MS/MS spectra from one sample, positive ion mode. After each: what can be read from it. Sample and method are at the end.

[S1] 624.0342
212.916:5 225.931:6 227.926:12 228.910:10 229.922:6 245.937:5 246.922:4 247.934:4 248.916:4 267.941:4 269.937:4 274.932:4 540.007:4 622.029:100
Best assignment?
Reads as inorganic or metal-containing ion. Retention time: 3.5 min.

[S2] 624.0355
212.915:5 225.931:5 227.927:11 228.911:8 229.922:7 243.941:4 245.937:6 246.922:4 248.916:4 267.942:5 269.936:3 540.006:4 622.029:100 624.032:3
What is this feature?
Reads as inorganic or metal-containing ion. Retention time: 4.2 min.

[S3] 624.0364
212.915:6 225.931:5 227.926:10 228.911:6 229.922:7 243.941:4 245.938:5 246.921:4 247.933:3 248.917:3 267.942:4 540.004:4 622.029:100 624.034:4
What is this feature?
Reads as inorganic or metal-containing ion. Retention time: 5.2 min.

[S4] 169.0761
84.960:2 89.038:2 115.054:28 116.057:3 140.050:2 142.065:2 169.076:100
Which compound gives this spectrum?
[M+H]+ of C11H8N2; best candidate, uncertain: Norharman, c1ccc2c(c1)[nH]c1cnccc12. Likely class: Indoles and derivatives. Retention time: 7.6 min.
Chance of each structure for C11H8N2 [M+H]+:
- 0.59 Norharman, c1ccc2c(c1)[nH]c1cnccc12
- 0.05 5-Carboline, c1ccc2c(c1)[nH]c1ccncc12
- 0.36 other
Peak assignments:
- 89.038 C7H5+ (loss of C4H4N2)
- 115.054 C9H7+ (loss of C2H2N2)
- 140.050 C10H6N+ (loss of CH3N)
- 142.065 C10H8N+ (loss of HCN)
- 169.076 precursor

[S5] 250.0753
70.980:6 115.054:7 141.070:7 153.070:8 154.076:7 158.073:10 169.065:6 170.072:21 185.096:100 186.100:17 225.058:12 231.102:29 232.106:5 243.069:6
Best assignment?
Likely calcium adduct ion: CaC11H16NO3+. Retention time: 12.3 min.

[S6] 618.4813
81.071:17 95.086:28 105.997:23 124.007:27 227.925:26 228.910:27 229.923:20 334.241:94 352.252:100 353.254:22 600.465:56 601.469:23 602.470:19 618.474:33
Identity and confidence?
Tentative composition C34H68NO6S+. Retention time: 15.4 min.
Peak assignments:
- 81.071 C6H9+
- 95.086 C7H11+
- 105.997 C2H4NO2S+
- 124.007 C2H6NO3S+
- 334.241 C17H36NO3S+
- 352.252 C17H38NO4S+
- 600.465 C34H66NO5S+ (loss of H2O)
- 618.474 precursor

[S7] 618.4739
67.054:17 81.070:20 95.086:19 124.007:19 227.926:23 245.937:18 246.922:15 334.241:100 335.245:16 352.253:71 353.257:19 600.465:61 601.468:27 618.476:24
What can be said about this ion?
Likely CCCCCCCCC=CCCCCC(O)C(=O)NC(CS(=O)(=O)O)C(O)CCCCCCCCCCCCCCC or a close isomer (C34H67NO6S, [M+H]+). Likely class: Fatty Acyls. Retention time: 15.5 min.
Peak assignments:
- 67.054 C5H7+
- 81.070 C6H9+
- 95.086 C7H11+
- 124.007 C2H6NO3S+
- 334.241 C17H36NO3S+
- 352.253 C17H38NO4S+
- 600.465 C34H66NO5S+ (loss of H2O)
- 618.476 precursor

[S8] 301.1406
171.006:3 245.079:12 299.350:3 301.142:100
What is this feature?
Tentatively Dibutyl phthalate, CCCCOC(=O)c1ccccc1C(=O)OCCCC or a related isomer (C16H22O4, [M+Na]+). Retention time: 16.1 min.
Chance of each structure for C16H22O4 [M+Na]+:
- 0.65 Dibutyl phthalate, CCCCOC(=O)c1ccccc1C(=O)OCCCC
- 0.11 Diisobutyl phthalate, CC(C)COC(=O)c1ccccc1C(=O)OCC(C)C
- 0.04 Di-tert-butyl phthalate, CC(C)(C)OC(=O)c1ccccc1C(=O)OC(C)(C)C
- 0.03 Butyl isobutyl phthalate, CCCCOC(=O)c1ccccc1C(=O)OCC(C)C
- 0.17 other
Peak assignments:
- 245.079 C12H14NaO4+ (loss of C4H8)
- 301.142 precursor

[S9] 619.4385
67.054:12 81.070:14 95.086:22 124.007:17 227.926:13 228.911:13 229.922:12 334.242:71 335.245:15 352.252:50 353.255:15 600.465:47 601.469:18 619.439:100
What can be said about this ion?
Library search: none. No confident formula. Low-mass fragments fit 95.086 C7H11+, 81.070 C6H9+, 67.054 C5H7+. Retention time: 17.9 min.

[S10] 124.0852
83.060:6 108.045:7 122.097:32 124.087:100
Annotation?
C6H10N3+; most likely C6H9N3 as [M+H]+. No structure assigned. Retention time: 18.1 min.

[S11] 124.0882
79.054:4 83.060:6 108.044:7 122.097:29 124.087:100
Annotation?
C6H10N3+; most likely C6H9N3 as [M+H]+. No structure assigned. Retention time: 18.4 min.

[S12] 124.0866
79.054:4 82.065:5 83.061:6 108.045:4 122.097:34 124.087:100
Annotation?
C6H10N3+; most likely C6H9N3 as [M+H]+. No structure assigned. Retention time: 19.1 min.

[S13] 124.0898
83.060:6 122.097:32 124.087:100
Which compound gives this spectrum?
Tentative composition C6H10N3+. Retention time: 19.2 min.

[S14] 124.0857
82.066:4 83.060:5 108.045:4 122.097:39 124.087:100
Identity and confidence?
C6H10N3+; most likely C6H9N3 as [M+H]+. No structure assigned. Retention time: 19.5 min.

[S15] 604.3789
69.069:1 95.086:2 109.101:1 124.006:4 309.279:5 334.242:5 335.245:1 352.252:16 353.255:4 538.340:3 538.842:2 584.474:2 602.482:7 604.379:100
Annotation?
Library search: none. No confident formula. Low-mass fragments fit 109.101 C8H13+, 95.086 C7H11+, 69.069 C5H9+. Retention time: 20.0 min.

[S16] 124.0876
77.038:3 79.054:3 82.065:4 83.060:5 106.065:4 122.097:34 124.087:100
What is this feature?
Tentative composition C6H10N3+. Retention time: 20.0 min.

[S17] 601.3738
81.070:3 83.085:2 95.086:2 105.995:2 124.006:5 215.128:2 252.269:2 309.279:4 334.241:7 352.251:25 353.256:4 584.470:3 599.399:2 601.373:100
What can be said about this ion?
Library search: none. No confident formula. Low-mass fragments fit 95.086 C7H11+, 83.085 C6H11+, 81.070 C6H9+. Retention time: 20.2 min.

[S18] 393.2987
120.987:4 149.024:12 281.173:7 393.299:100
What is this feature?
Tentative composition C22H42NaO4+. Retention time: 20.7 min.

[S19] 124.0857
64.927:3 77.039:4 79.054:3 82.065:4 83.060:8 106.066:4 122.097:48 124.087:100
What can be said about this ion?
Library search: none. No confident formula. Low-mass fragments fit 83.060 C4H7N2+, 82.065 C5H8N+, 79.054 C6H7+, 77.039 C6H5+. Retention time: 21.0 min.

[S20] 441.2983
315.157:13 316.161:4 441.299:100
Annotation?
Likely Diisononyl phthalate, CC(C)CCCCCCOC(=O)c1ccccc1C(=O)OCCCCCCC(C)C or a close isomer (C26H42O4, [M+Na]+). Retention time: 21.5 min.
Chance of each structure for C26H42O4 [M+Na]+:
- 0.74 Diisononyl phthalate, CC(C)CCCCCCOC(=O)c1ccccc1C(=O)OCCCCCCC(C)C
- 0.26 other
Peak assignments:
- 315.157 C17H24NaO4+
- 441.299 precursor

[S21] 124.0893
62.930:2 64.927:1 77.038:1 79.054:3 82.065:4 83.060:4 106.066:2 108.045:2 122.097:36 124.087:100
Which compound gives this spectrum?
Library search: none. No confident formula. Low-mass fragments fit 79.054 C6H7+. Retention time: 21.5 min.

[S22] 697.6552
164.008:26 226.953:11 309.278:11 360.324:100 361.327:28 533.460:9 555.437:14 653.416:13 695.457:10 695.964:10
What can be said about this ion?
Ion formula C44H86N2NaO2+; adduct and structure open. A better scan would help confirm this. Retention time: 21.7 min.

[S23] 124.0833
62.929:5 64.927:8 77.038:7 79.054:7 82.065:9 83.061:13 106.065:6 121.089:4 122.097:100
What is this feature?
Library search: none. No confident formula. Retention time: 21.7 min.

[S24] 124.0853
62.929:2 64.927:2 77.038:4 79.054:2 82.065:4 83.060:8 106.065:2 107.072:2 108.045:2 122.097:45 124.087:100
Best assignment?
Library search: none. No confident formula. Low-mass fragments fit 83.060 C4H7N2+, 82.065 C5H8N+, 79.054 C6H7+, 77.038 C6H5+. Retention time: 21.8 min.

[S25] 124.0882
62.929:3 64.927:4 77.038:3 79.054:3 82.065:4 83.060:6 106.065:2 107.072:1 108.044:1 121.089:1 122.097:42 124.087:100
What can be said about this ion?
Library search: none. No confident formula. Low-mass fragments fit 83.060 C4H7N2+, 82.065 C5H8N+, 79.054 C6H7+, 77.038 C6H5+. Retention time: 22.1 min.

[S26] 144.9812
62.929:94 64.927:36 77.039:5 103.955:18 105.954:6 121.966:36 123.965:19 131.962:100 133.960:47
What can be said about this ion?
Reads as inorganic or metal-containing ion. Retention time: 22.1 min.

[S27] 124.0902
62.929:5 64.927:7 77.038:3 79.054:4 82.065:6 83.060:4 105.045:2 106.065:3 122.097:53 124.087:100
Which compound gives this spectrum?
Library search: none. No confident formula. Low-mass fragments fit 79.054 C6H7+. Retention time: 22.2 min.

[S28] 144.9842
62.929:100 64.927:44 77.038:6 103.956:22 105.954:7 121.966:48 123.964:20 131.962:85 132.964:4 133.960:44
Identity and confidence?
Reads as inorganic or metal-containing ion. Retention time: 22.2 min.

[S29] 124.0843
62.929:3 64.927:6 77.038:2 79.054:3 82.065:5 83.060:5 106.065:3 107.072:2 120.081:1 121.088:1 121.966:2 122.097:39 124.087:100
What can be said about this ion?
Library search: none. No confident formula. Retention time: 22.2 min.

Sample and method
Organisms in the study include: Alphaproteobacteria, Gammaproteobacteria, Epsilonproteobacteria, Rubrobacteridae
Instrument: maXis
Study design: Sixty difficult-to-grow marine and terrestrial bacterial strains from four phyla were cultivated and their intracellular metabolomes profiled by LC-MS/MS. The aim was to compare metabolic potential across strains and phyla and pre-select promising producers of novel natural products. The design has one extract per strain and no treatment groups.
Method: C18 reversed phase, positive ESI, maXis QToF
Extract: acetone extract of biomass
Material: bacterial cells
Data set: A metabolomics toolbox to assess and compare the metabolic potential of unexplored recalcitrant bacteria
